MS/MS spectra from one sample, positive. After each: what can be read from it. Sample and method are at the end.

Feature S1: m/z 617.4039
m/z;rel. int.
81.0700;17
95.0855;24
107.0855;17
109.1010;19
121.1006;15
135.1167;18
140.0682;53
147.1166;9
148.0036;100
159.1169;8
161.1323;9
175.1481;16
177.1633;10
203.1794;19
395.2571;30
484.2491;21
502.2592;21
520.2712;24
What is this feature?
Best ion formula, uncertain: C36H57O8+. Some main peaks are unassigned, so the spectrum may be mixed. Elutes at 4.8 min.

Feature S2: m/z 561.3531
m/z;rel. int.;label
126.0219;51;C2H8NO3S+
159.1168;12;C12H15+
199.1476;11;C15H19+
208.0628;12;
209.1325;20;
213.1636;10;C16H21+
227.1437;18;C16H19O+
319.2424;24;C16H35N2O2S+
320.2451;9;
337.2524;56;C16H37N2O3S+
338.2556;19;
411.2875;8;
429.2999;30;C27H41O4+ loss of CH12N2O3S
462.2668;100;C26H40NO4S+ loss of C2H13NO3
463.2707;37;
480.2772;26;C26H42NO5S+ loss of C2H11NO2
481.2812;10;
482.3477;13;
Best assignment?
Ion C28H53N2O7S+, likely [M+NH4]+ of C28H49NO7S; structure open. Elutes at 3.8 min.

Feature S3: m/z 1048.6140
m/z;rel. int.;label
126.0219;27;C2H8NO3S+
159.1170;7;C12H15+
199.1479;6;C15H19+
208.0638;10;C7H14NO4S+
209.1326;11;
213.1634;6;C16H21+
227.1427;15;C16H19O+
227.1784;5;C17H23+
319.2417;23;
320.2443;6;
337.2519;43;
338.2554;8;
462.2667;100;
463.2702;22;
480.2774;34;
481.2816;6;
498.2881;16;
516.2988;7;
Identity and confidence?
[2M+NH4]+ of C26H45NO7S; probably taurohyocholic acid, CC(CCC(=O)NCCS(=O)(=O)O)C1CCC2C3C(O)C(O)C4CC(O)CCC4(C)C3CCC12C or a near isomer. Another ion of the same compound would help confirm this. Elutes at 3.8 min.

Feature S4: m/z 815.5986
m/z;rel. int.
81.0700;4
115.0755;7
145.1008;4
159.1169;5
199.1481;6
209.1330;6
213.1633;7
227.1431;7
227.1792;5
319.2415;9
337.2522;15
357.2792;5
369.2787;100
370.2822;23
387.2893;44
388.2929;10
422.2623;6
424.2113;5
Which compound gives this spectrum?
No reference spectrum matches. Formula: undetermined. Low-mass fragments fit 159.1169 C12H15+, 115.0755 C6H11O2+. Elutes at 4.9 min.

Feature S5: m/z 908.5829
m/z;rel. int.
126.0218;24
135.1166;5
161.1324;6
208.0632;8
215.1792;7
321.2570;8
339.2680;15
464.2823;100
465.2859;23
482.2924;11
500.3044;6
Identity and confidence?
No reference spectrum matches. Formula: undetermined. Low-mass fragments fit 161.1324 C12H17+, 135.1166 C10H15+. Elutes at 4.4 min.

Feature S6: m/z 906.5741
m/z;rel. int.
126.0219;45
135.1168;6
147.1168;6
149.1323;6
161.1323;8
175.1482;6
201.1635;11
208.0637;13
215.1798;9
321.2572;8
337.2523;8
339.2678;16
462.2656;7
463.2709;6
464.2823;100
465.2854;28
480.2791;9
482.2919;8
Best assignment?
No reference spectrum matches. Formula: undetermined. Low-mass fragments fit 161.1323 C12H17+, 149.1323 C11H17+, 147.1168 C11H15+, 135.1168 C10H15+. Elutes at 4.0 min.

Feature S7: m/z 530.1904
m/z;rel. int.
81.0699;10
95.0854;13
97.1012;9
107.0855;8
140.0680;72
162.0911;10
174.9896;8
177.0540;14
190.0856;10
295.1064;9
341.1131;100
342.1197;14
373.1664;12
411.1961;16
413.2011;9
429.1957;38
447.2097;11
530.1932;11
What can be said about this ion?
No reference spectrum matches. Formula: undetermined. Low-mass fragments fit 107.0855 C8H11+, 97.1012 C7H13+, 95.0854 C7H11+, 81.0699 C6H9+. Elutes at 5.0 min.

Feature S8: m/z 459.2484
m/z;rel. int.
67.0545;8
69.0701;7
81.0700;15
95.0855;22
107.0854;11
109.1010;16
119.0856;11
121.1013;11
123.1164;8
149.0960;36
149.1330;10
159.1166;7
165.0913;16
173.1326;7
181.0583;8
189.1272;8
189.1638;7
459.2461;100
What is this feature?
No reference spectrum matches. Tentative formulas, best first: C25H35N2O6+, score 0.29; C23H40O7P+, score 0.20. Low-mass fragments fit 173.1326 C13H17+, 159.1166 C12H15+, 149.1330 C11H17+, 123.1164 C9H15+, 121.1013 C9H13+, 119.0856 C9H11+, 109.1010 C8H13+, 107.0854 C8H11+, 95.0855 C7H11+, 81.0700 C6H9+, 69.0701 C5H9+, 67.0545 C5H7+. Elutes at 4.9 min.

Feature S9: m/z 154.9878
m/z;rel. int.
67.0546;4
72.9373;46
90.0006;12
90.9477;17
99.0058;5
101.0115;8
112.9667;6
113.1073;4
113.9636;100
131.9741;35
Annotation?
Reads as inorganic or metal-containing ion. Elutes at 5.1 min.

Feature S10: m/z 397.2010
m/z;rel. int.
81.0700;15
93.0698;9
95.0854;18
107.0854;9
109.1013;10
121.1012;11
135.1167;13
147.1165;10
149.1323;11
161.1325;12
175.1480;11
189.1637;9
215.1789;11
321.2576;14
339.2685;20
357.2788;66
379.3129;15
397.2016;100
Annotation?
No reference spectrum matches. Formula: undetermined. Low-mass fragments fit 161.1325 C12H17+, 149.1323 C11H17+, 147.1165 C11H15+, 135.1167 C10H15+, 121.1012 C9H13+, 109.1013 C8H13+, 107.0854 C8H11+, 95.0854 C7H11+, 93.0698 C7H9+, 81.0700 C6H9+. Elutes at 4.9 min.

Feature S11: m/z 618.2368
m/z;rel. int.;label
109.1010;4;C8H13+
135.1165;4;C10H15+
140.0679;5;C5H11NNaO2+
148.0038;100;
237.1853;12;C15H25O2+
395.2550;23;
396.2583;11;
484.2475;14;
502.2577;17;
520.2706;19;C26H43NNaO6S+ loss of H2O4S
521.2726;5;
What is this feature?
Tentatively 3-Sulfocholyltaurine, CC(CCC(=O)NCCS(=O)(=O)O)C1CCC2C3C(O)CC4CC(OS(=O)(=O)O)CCC4(C)C3CC(O)C12C or a related isomer (C26H45NO10S2, [M+Na]+). Class: Steroids and steroid derivatives. Elutes at 4.2 min.
Structure candidates for C26H45NO10S2 [M+Na]+, most likely first: 3-Sulfocholyltaurine, CC(CCC(=O)NCCS(=O)(=O)O)C1CCC2C3C(O)CC4CC(OS(=O)(=O)O)CCC4(C)C3CC(O)C12C: 9%; CC(CCC(=O)NCCS(=O)(=O)O)C1CCC2C3C(OS(=O)(=O)O)CC4CC(O)CCC4(C)C3CC(O)C12C: 9%; CC(CCC(=O)NCCS(=O)(=O)O)C1CCC2C3C(OS(=O)(=O)O)C(O)C4CC(O)CCC4(C)C3CCC12C: 7%; something else: 75%

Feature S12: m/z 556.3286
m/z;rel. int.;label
81.0700;39;C6H9+
95.0854;48;C7H11+
109.1010;31;C8H13+
126.0217;100;C2H8NO3S+
159.1163;53;C12H15+
161.1323;32;C12H17+
177.0540;46;C10H9O3+
211.1481;33;C16H19+
253.1945;46;C19H25+
269.1889;33;C19H25O+
353.2476;44;
377.2841;62;C27H37O+ loss of C2H13NO6S
395.2939;30;C27H39O2+ loss of C2H11NO5S
473.3020;40;
502.2971;67;C29H44NO4S+ loss of 3 H2O
503.3053;44;C26H47O7S+ loss of C3H3N
520.3080;49;C29H46NO5S+ loss of 2 H2O
537.2370;37;
What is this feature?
Ion C29H50NO7S+, likely [M+H]+ of C29H49NO7S; structure open. Elutes at 3.8 min.

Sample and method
Sample origin: Mus musculus
Mass spectrometer: Q Exactive
Preparation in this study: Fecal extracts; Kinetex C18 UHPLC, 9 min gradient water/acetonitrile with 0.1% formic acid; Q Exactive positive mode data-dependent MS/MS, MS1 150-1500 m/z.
Material: feces
Method: C18 UHPLC, Q Exactive, positive mode
Strain: C57BL/6N
Dataset: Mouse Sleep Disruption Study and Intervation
Keywords: Sleep Disruption
